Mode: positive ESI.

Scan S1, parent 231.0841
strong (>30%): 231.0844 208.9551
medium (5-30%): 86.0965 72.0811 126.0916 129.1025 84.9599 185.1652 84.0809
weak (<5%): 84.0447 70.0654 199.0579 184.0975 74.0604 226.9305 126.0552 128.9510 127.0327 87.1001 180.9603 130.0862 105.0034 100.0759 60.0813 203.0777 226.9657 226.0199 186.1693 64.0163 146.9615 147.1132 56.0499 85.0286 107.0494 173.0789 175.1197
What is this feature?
Mass differences fit CH4O to 199.0579. By mass alone: 84.0809 C5H10N+, 84.0447 C4H6NO+, 74.0604 C3H8NO+, 72.0811 C4H10N+, 70.0654 C4H8N+. Possible markers: 84.0809 (lysine or pipecolate immonium). RT 0.5 min.

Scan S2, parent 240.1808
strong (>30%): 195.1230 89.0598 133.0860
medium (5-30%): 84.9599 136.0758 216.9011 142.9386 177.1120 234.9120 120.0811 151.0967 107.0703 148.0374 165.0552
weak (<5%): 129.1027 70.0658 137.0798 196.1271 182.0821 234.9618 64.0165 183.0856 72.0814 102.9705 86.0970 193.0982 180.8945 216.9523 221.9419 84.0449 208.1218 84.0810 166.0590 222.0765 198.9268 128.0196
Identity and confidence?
[M+NH4]+ of C10H22O5; best candidate, uncertain: 3,6,9,12-Tetraoxatetradecan-1-ol, CCOCCOCCOCCOCCO. Likely class: Organooxygen compounds. Confidence 0.69. RT 0.5 min.
Chance of each structure for C10H22O5 [M+NH4]+: 3,6,9,12-Tetraoxatetradecan-1-ol, CCOCCOCCOCCOCCO, p=69% | not listed, p=31%
Peak assignments: 89.0598 = C4H9O2+ loss of C6H17NO3 | 107.0703 = C4H11O3+ loss of C6H15NO2 | 151.0967 = C6H15O4+ loss of C4H11NO | 177.1120 = C8H17O4+ loss of C2H9NO | 195.1230 = C8H19O5+ loss of C2H7N

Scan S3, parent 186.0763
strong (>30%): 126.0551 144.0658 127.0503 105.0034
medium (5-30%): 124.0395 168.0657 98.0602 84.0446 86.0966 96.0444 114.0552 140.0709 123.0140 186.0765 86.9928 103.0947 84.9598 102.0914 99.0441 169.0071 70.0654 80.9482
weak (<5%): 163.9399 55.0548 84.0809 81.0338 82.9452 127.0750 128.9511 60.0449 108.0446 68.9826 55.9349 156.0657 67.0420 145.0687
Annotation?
Ion C8H12NO4+, likely [M+H]+ of C8H11NO4; structure open. Confidence 0.82. RT 0.5 min.
Peak assignments: 55.0548 = C4H7+ loss of C4H5NO4 | 70.0654 = C4H8N+ loss of C4H4O4 | 81.0338 = C5H5O+ loss of C3H7NO3 | 84.0446 = C4H6NO+ loss of C4H6O3 | 84.0809 = C5H10N+ loss of C3H2O4 | 86.0966 = C5H12N+ loss of C3O4 | 96.0444 = C5H6NO+ loss of C3H6O3 | 98.0602 = C5H8NO+ loss of C3H4O3 | 99.0441 = C5H7O2+ loss of C3H5NO2 | 102.0914 = C5H12NO+ loss of C3O3 | 114.0552 = C5H8NO2+ loss of C3H4O2 | 124.0395 = C6H6NO2+ loss of C2H6O2 | 126.0551 = C6H8NO2+ loss of C2H4O2 | 140.0709 = C7H10NO2+ loss of CH2O2 | 144.0658 = C6H10NO3+ loss of C2H2O | 168.0657 = C8H10NO3+ loss of H2O | 186.0765 = C8H12NO4+ precursor

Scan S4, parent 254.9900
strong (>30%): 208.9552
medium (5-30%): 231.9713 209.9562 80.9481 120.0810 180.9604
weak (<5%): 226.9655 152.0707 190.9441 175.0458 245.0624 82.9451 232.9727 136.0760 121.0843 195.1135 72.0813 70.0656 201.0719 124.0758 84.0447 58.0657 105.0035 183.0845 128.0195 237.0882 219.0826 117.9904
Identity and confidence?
Reads as inorganic or metal-containing ion. Confidence 0.80. RT 0.4 min.

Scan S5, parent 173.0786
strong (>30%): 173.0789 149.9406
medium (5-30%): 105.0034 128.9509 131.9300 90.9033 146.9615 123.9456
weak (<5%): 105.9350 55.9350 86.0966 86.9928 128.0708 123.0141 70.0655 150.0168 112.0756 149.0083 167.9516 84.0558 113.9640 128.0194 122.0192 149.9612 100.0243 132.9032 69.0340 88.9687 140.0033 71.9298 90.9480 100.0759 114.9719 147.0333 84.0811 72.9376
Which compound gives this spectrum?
Reads as inorganic or metal-containing ion. Confidence 0.80. RT 0.4 min.

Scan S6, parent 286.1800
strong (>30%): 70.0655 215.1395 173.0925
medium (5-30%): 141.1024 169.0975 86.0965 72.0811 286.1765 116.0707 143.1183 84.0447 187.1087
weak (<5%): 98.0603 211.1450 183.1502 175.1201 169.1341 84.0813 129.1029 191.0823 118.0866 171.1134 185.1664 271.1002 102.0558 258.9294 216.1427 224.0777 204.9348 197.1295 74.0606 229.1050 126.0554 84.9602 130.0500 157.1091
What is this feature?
By mass alone: 116.0707 C5H10NO2+, 86.0965 C5H12N+, 84.0447 C4H6NO+, 72.0811 C4H10N+, 70.0655 C4H8N+. Possible markers: 86.0965 (leucine or isoleucine immonium), 70.0655 (proline immonium). RT 0.5 min.

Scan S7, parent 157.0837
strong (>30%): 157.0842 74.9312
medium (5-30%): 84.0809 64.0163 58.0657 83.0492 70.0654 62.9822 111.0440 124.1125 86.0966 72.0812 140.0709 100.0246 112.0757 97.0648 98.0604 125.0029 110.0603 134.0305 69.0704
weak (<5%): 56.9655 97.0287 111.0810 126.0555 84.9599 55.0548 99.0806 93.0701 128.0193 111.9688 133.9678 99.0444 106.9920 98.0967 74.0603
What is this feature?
By mass alone: 126.0555 C6H8NO2+, 84.0809 C5H10N+. Possible markers: 84.0809 (lysine or pipecolate immonium). RT 0.5 min.

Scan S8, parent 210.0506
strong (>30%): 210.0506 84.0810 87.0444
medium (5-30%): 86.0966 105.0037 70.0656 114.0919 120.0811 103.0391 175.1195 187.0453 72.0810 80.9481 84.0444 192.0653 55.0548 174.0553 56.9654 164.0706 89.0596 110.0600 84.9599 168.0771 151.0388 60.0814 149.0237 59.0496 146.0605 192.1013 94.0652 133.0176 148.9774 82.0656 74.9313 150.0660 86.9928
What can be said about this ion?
By mass alone: 89.0596 C4H9O2+, 87.0444 C4H7O2+, 84.0444 C4H6NO+, 59.0496 C3H7O+, 55.0548 C4H7+. Possible markers: 89.0596 (polyethylene glycol unit), 84.0444 (glutamate or glutamine fragment). RT 0.5 min.

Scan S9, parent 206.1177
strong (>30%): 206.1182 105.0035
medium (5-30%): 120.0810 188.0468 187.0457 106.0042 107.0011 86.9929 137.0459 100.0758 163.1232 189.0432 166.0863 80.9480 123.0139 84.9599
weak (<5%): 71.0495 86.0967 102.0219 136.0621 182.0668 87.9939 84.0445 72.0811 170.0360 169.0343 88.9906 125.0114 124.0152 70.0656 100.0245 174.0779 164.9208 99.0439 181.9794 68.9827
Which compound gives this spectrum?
Ion formula probably C12H16NO2+. RT 0.5 min.

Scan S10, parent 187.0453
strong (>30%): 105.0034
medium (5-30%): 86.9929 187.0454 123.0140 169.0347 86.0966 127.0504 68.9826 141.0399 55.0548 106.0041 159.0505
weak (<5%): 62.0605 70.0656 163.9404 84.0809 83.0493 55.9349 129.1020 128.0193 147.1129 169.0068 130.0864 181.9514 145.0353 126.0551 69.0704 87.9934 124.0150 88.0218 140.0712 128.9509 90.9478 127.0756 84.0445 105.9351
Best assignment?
Mass differences fit H2O to 169.0347. Tentative formulas, best first: C5H7N4O4+ (56% of fragment height). Top candidate: [M+H]+ of C5H6N4O4. Under C5H7N4O4+: assigned ions: 169.0347 C5H5N4O3+, 159.0505 C4H7N4O3+, 141.0399 C4H5N4O2+. RT 0.5 min.

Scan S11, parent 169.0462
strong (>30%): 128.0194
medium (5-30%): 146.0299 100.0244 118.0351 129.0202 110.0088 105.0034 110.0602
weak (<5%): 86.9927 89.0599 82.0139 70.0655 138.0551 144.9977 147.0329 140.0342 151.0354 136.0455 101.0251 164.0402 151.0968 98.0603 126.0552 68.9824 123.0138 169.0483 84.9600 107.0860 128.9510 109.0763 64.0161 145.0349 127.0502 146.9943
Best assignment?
Reads as magnesium adduct ion (MgC5H9N2O3+). A better scan would help confirm this. Confidence 0.91. RT 0.4 min.

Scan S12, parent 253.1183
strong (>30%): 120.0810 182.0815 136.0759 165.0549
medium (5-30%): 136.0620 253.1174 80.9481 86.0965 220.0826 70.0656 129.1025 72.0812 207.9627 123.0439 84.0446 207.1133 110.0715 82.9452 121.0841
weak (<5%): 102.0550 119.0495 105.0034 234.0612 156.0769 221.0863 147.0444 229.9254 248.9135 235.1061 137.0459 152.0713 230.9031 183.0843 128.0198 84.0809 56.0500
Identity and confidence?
[M+H]+ of C12H16N2O4; a weak lead is H-Phe-Ser-OH, NC(Cc1ccccc1)C(=O)NC(CO)C(=O)O or something close to it. Likely class: Carboxylic acids and derivatives. Confidence 0.52. RT 0.5 min.
Chance of each structure for C12H16N2O4 [M+H]+: H-Phe-Ser-OH, NC(Cc1ccccc1)C(=O)NC(CO)C(=O)O, p=40% | CC(N)C(=O)NC(Cc1ccc(O)cc1)C(=O)O, p=7% | not listed, p=53%
Peak assignments: 70.0656 = C4H8N+ loss of C8H9NO4 | 72.0812 = C4H10N+ loss of C8H7NO4 | 84.0446 = C4H6NO+ loss of C8H11NO3 | 86.0965 = C5H12N+ loss of C7H5NO4 | 102.0550 = C4H8NO2+ loss of C8H9NO2 | 119.0495 = C8H7O+ loss of C4H10N2O3 | 120.0810 = C8H10N+ loss of C4H7NO4 | 123.0439 = C7H7O2+ loss of C5H10N2O2 | 129.1025 = C6H13N2O+ loss of C6H4O3 | 136.0759 = C8H10NO+ loss of C4H7NO3 | 165.0549 = C9H9O3+ loss of C3H8N2O | 182.0815 = C9H12NO3+ loss of C3H5NO | 207.1133 = C11H15N2O2+ loss of CH2O2 | 253.1174 = C12H17N2O4+ precursor

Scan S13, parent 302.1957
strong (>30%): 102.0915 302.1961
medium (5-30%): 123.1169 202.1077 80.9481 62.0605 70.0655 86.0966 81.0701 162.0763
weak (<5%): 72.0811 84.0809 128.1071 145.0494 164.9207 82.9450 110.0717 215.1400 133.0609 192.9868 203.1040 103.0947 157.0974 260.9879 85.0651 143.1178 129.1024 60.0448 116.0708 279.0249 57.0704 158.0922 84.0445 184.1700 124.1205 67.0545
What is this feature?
[M+H]+ of C15H27NO5; best candidate, uncertain: CC1(C)CC(OC(=O)CCC(=O)O)CC(C)(C)N1CCO. Confidence 0.61. RT 0.4 min.
Chance of each structure for C15H27NO5 [M+H]+: CC1(C)CC(OC(=O)CCC(=O)O)CC(C)(C)N1CCO, p=61% | CC1(C)CC(O)CC(C)(C)N1CCOC(=O)CCC(=O)O, p=5% | CCON1C(C)(C)CC(OC(=O)CCC(=O)O)CC1(C)C, p=4% | CC(O)N1C(C)(C)CC(OC(=O)CCC(=O)O)CC1(C)C, p=3% | not listed, p=27%
Peak assignments: 62.0605 = C2H8NO+ | 70.0655 = C4H8N+ | 72.0811 = C4H10N+ | 81.0701 = C6H9+ | 84.0809 = C5H10N+ | 86.0966 = C5H12N+ | 102.0915 = C5H12NO+ | 123.1169 = C9H15+ loss of C6H13NO5 | 162.0763 = C6H12NO4+ loss of C9H16O | 202.1077 = C9H16NO4+ loss of C6H12O | 302.1961 = C15H28NO5+ precursor

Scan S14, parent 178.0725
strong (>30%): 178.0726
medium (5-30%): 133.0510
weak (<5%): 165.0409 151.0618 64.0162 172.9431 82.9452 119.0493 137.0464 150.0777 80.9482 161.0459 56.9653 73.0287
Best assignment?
Ion formula probably C7H8N5O+. Another ion of the same compound would help confirm this. Confidence 0.52. RT 0.4 min.
Peak assignments: 133.0510 = C6H5N4+ loss of CH3NO | 137.0464 = C5H5N4O+ loss of C2H3N | 150.0777 = C6H8N5+ loss of CO | 151.0618 = C6H7N4O+ loss of HCN | 161.0459 = C7H5N4O+ loss of NH3 | 178.0726 = C7H8N5O+ precursor

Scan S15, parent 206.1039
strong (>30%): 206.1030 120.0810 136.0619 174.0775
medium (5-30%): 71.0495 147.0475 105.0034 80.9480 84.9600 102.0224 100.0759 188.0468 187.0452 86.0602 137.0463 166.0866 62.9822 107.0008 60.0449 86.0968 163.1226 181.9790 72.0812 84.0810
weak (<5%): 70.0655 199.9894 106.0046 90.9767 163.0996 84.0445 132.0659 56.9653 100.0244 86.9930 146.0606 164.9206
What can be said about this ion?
Ion formula probably C9H12N5O+. Likely class: Imidazopyrimidines. A better scan would help confirm this. Confidence 0.81. RT 0.5 min.
Peak assignments: 60.0449 = C2H6NO+ loss of C7H6N4 | 70.0655 = C4H8N+ loss of C5H4N4O | 71.0495 = C4H7O+ loss of C5H5N5 | 84.0445 = C4H6NO+ loss of C5H6N4 | 84.0810 = C5H10N+ loss of C4H2N4O | 86.0602 = C4H8NO+ loss of C5H4N4 | 100.0759 = C5H10NO+ loss of C4H2N4 | 136.0619 = C5H6N5+ loss of C4H6O | 137.0463 = C5H5N4O+ loss of C4H7N | 174.0775 = C8H8N5+ loss of CH4O | 206.1030 = C9H12N5O+ precursor

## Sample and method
Source given for the study: environmental samples
Instrument: Q Exactive
Preparation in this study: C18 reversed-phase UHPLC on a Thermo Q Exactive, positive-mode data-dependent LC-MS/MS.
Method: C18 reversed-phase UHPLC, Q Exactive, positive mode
Study: EMP 500 Metabolomics
Keywords: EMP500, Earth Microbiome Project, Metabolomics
